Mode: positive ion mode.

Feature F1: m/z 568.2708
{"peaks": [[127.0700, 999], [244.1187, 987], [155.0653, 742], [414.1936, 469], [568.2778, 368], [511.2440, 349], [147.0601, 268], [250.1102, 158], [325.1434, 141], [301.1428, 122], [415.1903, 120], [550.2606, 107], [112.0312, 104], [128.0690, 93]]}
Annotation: Best ion formula, uncertain: C24H38N7O9+. A better scan would help confirm this. (p = 0.61). RT 65 s.
Fragment ions: 155.0653 C3H11N2O5+; 250.1102 C16H14N2O+•; 301.1428 C18H21O4+; 414.1936 C12H28N7O9+ loss of C12H10; 550.2606 C24H36N7O8+ loss of H2O; 568.2778 precursor

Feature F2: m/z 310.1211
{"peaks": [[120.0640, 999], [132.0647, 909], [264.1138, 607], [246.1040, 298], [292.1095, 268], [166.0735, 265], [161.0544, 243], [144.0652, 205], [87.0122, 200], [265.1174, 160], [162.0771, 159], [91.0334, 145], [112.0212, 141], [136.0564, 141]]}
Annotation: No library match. No confident formula. Mass differences fit H2O to 292.1095, CH2O2 + H2O to 246.1040. Low-mass fragments fit 144.0652 C6H10NO3+, 132.0647 C5H10NO3+. RT 70 s.

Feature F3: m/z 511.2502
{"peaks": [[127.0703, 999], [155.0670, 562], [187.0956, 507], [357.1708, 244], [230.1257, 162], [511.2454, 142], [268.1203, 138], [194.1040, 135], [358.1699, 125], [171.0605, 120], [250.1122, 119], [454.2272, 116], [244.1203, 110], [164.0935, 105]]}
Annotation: Ion formula C22H35N6O8+; adduct and structure open. Class: Polypeptides. A better scan would help confirm this. (p = 0.91). RT 71 s.
Fragment ions: 164.0935 C7H10N5+; 171.0605 C3H11N2O6+; 187.0956 C9H15O4+; 194.1040 C8H12N5O+; 230.1257 C8H16N5O3+; 244.1203 C12H14N5O+; 268.1203 C14H14N5O+; 358.1699 C14H24N5O6+ loss of C8H11NO2; 454.2272 C20H32N5O7+ loss of C2H3NO; 511.2454 precursor

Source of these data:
Mass spectrometer: maXis
Preparation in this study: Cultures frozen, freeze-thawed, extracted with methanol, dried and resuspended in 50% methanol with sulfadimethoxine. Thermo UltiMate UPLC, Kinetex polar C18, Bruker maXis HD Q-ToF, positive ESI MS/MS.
Strain: Prevotella denticola DNF00960
Method: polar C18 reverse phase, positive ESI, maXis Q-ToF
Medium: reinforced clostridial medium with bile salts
Time: 72 h anaerobic incubation
Extract: methanol
Run type: medium control
Dataset: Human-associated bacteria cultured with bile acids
